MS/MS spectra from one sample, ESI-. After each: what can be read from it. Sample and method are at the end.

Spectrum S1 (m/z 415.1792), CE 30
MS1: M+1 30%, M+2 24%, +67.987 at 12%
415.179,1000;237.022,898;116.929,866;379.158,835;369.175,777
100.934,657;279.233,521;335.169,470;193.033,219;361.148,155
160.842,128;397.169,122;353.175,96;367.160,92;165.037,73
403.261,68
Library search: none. No formula scored well. Neutral losses: H2O to 397.169, 2 H2O to 379.158, CH2O2 to 369.175, 3 H2O to 361.148. Eluted at 330 s.

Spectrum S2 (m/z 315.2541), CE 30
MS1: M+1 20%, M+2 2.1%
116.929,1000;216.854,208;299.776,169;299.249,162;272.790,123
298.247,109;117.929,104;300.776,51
Composition C18H35O4-; not identified further. This scan alone may not settle the call. Much of the strong signal is not assigned to this ion. Eluted at 330 s.

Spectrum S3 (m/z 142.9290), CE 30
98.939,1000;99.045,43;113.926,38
Reads as inorganic or metal-containing ion. (p = 0.80). Eluted at 331 s.

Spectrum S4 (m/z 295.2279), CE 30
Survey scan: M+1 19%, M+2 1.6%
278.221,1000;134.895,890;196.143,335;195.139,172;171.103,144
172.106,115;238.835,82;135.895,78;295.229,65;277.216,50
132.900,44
Composition C18H31O3-; not identified further. Much of the strong signal is not assigned to this ion. Eluted at 342 s.

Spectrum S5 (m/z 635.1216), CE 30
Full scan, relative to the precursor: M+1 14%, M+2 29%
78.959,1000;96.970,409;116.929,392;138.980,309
Reads as inorganic or metal-containing ion. (p = 0.80). Eluted at 333 s.

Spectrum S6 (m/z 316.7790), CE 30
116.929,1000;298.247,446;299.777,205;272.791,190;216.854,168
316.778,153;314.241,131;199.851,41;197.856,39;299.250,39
Reads as inorganic or metal-containing ion. (p = 0.80) The spectrum may be mixed. Eluted at 331 s.

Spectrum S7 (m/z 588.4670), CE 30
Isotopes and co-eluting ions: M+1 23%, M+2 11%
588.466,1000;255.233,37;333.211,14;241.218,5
Ion formula probably C33H66NO5S-. (p = 0.54). Eluted at 340 s.
Chance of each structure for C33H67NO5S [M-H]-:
- 2-(hexadecanoylamino)-3-hydroxyheptadecane-1-sulfonic acid, CCCCCCCCCCCCCCCC(=O)NC(CS(=O)(=O)O)C(O)CCCCCCCCCCCCCC: 0.21
- something else: 0.79
Annotated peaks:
- 241.218 = C15H29O2-
- 255.233 = C16H31O2-
- 333.211 = C17H33O4S-
- 588.466 = C33H66NO5S- (precursor)

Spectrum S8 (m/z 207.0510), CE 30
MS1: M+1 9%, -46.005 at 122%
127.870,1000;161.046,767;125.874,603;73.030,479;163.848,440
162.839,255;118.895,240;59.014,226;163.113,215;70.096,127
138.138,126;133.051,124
Composition C7H11O7-; not identified further. Much of the strong signal is not assigned to this ion. Eluted at 338 s.

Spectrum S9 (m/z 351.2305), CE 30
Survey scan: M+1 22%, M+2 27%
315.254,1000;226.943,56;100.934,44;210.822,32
[M+Cl]- of C18H36O4; a weak lead is 9,10-Dihydroxystearic acid, CCCCCCCCC(O)C(O)CCCCCCCC(=O)O or something close to it. Likely class: Fatty Acyls. (p = 0.57). Eluted at 330 s.
Chance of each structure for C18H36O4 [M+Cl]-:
- 9,18-dihydroxyoctadecanoic acid, O=C(O)CCCCCCCC(O)CCCCCCCCCO: 0.12
- 9,10-Dihydroxystearic acid, CCCCCCCCC(O)C(O)CCCCCCCC(=O)O: 0.09
- 10,18-dihydroxyoctadecanoic acid, O=C(O)CCCCCCCCC(O)CCCCCCCCO: 0.08
- 12,18-dihydroxyoctadecanoate, O=C(O)CCCCCCCCCCC(O)CCCCCCO: 0.06
- something else: 0.65
Annotated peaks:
- 315.254 = C18H35O4- (HCl lost)

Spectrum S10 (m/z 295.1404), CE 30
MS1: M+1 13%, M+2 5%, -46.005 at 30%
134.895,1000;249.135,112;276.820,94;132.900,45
Reads as inorganic or metal-containing ion. (p = 0.80). Eluted at 333 s.

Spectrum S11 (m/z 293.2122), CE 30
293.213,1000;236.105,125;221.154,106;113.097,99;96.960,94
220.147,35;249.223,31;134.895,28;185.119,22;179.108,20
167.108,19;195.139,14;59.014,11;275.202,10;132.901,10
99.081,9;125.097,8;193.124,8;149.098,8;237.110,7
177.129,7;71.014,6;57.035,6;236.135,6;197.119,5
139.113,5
Likely formula C18H30O3 ([M-H]-, ion C18H29O3-). (p = 0.98) The spectrum may be mixed. Eluted at 343 s.
Annotated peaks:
- 57.035 = C3H5O-
- 59.014 = C2H3O2-
- 71.014 = C3H3O2-
- 99.081 = C6H11O- (C12H18O2 lost)
- 113.097 = C7H13O- (C11H16O2 lost)
- 125.097 = C8H13O- (C10H16O2 lost)
- 139.113 = C9H15O- (C9H14O2 lost)
- 149.098 = C10H13O- (C8H16O2 lost)
- 167.108 = C10H15O2- (C8H14O lost)
- 177.129 = C12H17O- (C6H12O2 lost)
- 179.108 = C11H15O2- (C7H14O lost)
- 185.119 = C10H17O3- (C8H12 lost)
- 193.124 = C12H17O2- (C6H12O lost)
- 195.139 = C12H19O2- (C6H10O lost)
- 197.119 = C11H17O3- (C7H12 lost)
- 220.147 = C14H20O2-•
- 221.154 = C14H21O2- (C4H8O lost)
- 249.223 = C17H29O- (CO2 lost)
- 275.202 = C18H27O2- (H2O lost)
- 293.213 = C18H29O3- (precursor)

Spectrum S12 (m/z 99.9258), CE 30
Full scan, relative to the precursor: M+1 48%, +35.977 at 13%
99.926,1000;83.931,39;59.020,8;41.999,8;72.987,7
Reads as inorganic or metal-containing ion. (p = 0.65). Eluted at 337 s.

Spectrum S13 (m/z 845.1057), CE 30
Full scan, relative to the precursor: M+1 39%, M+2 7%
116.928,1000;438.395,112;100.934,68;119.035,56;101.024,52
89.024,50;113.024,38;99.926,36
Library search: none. No formula scored well. Fragments with one fitting formula: 119.035 C4H7O4-, 101.024 C4H5O3-, 89.024 C3H5O3-. Eluted at 338 s.

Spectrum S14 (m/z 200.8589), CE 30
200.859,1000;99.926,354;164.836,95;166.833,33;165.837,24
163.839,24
Reads as inorganic or metal-containing ion. (p = 0.80). Eluted at 335 s.

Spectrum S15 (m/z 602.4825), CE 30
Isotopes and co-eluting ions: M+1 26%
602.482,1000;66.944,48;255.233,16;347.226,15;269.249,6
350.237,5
Ion formula probably C34H68NO5S-. Eluted at 333 s.

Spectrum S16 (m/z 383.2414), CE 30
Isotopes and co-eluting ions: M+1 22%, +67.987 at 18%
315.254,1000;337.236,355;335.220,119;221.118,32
Ion formula probably C19H36NaO6-. Another ion of the same compound would help confirm this. (p = 0.82). Eluted at 330 s.
Annotated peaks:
- 315.254 = C18H35O4- (CHNaO2 lost)
- 335.220 = C18H32NaO4- (CH4O2 lost)
- 337.236 = C18H34NaO4- (CH2O2 lost)

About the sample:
Organism: Lacticaseibacillus casei
MS platform: Thermo Orbitrap Exploris 120
Preparation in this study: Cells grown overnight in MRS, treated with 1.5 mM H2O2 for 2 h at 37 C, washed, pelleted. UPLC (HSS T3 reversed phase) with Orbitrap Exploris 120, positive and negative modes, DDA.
Dose: 1.5 mM
Genotype: wild type
Treatment: hydrogen peroxide oxidative stress
Material: bacterial cells
Time: 2 hours
Medium: MRS
Method: negative ion mode, reversed phase
Dataset: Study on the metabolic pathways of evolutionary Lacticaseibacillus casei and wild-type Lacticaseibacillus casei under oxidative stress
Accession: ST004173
